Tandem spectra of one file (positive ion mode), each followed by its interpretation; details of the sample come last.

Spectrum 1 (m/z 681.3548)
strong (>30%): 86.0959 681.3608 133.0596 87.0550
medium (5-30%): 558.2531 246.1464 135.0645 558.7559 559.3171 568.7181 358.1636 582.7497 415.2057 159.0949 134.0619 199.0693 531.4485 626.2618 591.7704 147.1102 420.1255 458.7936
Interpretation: By mass alone: 87.0550 C3H7N2O+, 86.0959 C5H12N+.

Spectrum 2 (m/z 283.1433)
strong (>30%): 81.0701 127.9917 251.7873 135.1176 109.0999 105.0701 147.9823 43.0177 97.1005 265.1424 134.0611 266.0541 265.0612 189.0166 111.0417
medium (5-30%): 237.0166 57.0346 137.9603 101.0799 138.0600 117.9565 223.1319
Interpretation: By mass alone: 135.1176 C10H15+, 105.0701 C8H9+, 97.1005 C7H13+, 81.0701 C6H9+, 57.0346 C3H5O+, 43.0177 C2H3O+.

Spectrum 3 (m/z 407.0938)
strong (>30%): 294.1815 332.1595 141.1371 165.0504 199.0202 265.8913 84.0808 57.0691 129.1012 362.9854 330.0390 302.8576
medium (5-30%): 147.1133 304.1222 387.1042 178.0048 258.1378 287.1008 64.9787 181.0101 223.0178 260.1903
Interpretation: By mass alone: 84.0808 C5H10N+, 57.0691 C4H9+.

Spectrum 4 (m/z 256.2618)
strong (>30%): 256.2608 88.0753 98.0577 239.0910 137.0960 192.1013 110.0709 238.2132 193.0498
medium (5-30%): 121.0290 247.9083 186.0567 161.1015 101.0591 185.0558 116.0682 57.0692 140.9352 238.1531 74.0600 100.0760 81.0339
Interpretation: By mass alone: 88.0753 C4H10NO+, 74.0600 C3H8NO+, 57.0692 C4H9+.

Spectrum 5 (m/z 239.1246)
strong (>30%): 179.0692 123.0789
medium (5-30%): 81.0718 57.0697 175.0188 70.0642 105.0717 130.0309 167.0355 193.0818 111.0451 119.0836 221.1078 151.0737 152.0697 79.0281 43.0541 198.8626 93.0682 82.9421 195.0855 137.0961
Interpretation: Mass differences fit C2H6O to 193.0818. By mass alone: 70.0642 C4H8N+, 57.0697 C4H9+, 43.0541 C3H7+.

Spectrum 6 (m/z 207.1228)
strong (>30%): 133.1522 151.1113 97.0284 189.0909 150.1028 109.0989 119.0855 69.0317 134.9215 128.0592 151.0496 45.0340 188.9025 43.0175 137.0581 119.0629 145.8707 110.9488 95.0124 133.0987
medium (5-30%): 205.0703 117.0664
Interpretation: By mass alone: 45.0340 C2H5O+, 43.0175 C2H3O+.

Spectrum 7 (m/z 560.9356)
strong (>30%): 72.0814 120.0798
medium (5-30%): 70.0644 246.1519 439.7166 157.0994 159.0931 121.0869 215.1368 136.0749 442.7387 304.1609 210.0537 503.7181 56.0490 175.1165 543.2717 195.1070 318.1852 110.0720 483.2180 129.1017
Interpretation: By mass alone: 72.0814 C4H10N+, 70.0644 C4H8N+, 56.0490 C3H6N+.

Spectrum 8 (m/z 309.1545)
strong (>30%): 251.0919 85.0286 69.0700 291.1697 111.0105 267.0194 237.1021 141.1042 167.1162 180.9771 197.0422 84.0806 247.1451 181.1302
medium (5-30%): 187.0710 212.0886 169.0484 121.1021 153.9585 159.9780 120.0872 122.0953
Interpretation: By mass alone: 121.1021 C9H13+, 85.0286 C4H5O2+, 84.0806 C5H10N+, 69.0700 C5H9+.

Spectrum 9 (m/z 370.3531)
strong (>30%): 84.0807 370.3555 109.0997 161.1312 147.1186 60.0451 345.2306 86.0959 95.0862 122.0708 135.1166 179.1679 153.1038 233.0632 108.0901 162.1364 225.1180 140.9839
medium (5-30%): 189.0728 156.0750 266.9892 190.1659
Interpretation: By mass alone: 135.1166 C10H15+, 95.0862 C7H11+, 86.0959 C5H12N+, 84.0807 C5H10N+, 60.0451 C2H6NO+.

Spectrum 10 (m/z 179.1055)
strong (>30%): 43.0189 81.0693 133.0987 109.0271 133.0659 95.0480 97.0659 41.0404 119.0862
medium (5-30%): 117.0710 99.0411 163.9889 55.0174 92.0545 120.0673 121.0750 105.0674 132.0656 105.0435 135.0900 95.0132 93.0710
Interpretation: Mass differences fit CH2O2 to 133.0987. By mass alone: 119.0862 C9H11+, 97.0659 C6H9O+, 95.0132 C5H3O2+, 81.0693 C6H9+, 55.0174 C3H3O+, 43.0189 C2H3O+.

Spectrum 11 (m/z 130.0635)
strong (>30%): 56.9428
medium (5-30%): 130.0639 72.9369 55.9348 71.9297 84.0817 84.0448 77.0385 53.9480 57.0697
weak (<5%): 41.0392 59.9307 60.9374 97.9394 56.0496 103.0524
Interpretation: By mass alone: 84.0448 C4H6NO+, 77.0385 C6H5+, 57.0697 C4H9+.

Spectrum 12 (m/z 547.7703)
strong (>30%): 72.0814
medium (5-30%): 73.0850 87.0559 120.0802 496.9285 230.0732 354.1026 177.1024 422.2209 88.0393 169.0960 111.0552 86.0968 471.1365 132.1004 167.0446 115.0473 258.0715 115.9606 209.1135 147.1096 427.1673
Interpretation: By mass alone: 120.0802 C8H10N+, 111.0552 C5H7N2O+, 88.0393 C3H6NO2+, 87.0559 C3H7N2O+, 86.0968 C5H12N+, 72.0814 C4H10N+.

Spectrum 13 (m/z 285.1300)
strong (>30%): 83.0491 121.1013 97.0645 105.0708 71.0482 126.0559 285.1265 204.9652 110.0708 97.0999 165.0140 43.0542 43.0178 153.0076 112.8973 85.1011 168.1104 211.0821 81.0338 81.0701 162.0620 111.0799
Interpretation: By mass alone: 121.1013 C9H13+, 105.0708 C8H9+, 97.0999 C7H13+, 85.1011 C6H13+, 81.0701 C6H9+, 43.0542 C3H7+, 43.0178 C2H3O+.

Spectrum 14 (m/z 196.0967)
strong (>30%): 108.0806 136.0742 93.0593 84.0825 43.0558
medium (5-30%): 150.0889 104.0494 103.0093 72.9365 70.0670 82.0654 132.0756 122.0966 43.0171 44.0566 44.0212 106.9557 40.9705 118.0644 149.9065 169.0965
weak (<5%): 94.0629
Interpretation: Ion C10H14NO3+, likely [M+H]+ of C10H13NO3; structure open.

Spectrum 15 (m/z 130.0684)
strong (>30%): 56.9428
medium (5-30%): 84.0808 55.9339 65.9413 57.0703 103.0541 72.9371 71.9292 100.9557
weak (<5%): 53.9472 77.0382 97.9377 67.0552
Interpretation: By mass alone: 84.0808 C5H10N+, 57.0703 C4H9+.

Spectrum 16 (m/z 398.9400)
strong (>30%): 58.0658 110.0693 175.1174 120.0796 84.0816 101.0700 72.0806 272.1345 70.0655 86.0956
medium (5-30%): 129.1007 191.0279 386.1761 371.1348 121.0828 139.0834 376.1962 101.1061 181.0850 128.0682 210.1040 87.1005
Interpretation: By mass alone: 101.1061 C5H13N2+, 101.0700 C4H9N2O+, 86.0956 C5H12N+, 84.0816 C5H10N+, 72.0806 C4H10N+, 70.0655 C4H8N+, 58.0658 C3H8N+.

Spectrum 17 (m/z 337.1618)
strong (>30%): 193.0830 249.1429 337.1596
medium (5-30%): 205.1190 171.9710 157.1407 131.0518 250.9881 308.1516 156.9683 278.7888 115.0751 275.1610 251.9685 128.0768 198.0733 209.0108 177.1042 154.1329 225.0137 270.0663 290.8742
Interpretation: Best ion formula, uncertain: C16H26NaO6+. The call may need more than this one scan. Some main peaks are unassigned, so the spectrum may be mixed.

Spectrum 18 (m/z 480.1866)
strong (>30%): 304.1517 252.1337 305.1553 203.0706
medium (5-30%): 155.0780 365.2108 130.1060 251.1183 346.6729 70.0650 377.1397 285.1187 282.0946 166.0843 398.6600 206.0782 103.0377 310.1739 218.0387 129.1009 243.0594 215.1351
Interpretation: Mass differences fit C6H8O6 to 304.1517. By mass alone: 103.0377 C4H7O3+, 70.0650 C4H8N+.

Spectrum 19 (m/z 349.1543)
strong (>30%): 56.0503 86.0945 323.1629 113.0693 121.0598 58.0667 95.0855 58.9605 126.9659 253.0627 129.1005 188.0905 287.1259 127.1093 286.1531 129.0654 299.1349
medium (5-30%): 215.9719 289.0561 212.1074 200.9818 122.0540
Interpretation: By mass alone: 129.0654 C5H9N2O2+, 95.0855 C7H11+, 56.0503 C3H6N+.

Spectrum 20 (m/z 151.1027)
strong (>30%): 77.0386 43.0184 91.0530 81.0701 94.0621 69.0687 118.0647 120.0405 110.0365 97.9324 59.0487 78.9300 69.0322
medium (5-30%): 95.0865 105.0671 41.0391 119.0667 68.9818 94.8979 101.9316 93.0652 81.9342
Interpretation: Unassigned.

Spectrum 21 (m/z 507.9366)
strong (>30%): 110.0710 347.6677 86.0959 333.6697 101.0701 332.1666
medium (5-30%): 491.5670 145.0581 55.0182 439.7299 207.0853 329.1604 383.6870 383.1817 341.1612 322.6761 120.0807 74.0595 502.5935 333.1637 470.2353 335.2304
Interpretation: By mass alone: 120.0807 C8H10N+, 101.0701 C4H9N2O+, 86.0959 C5H12N+, 74.0595 C3H8NO+, 55.0182 C3H3O+.

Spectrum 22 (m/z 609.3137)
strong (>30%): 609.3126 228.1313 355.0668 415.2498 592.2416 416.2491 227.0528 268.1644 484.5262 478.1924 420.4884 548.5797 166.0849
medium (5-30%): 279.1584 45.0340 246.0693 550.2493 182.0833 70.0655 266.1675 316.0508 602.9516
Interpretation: By mass alone: 70.0655 C4H8N+, 45.0340 C2H5O+.

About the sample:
Organism: Homo sapiens
MS platform: 6545 Q-TOF LC/MS
Project: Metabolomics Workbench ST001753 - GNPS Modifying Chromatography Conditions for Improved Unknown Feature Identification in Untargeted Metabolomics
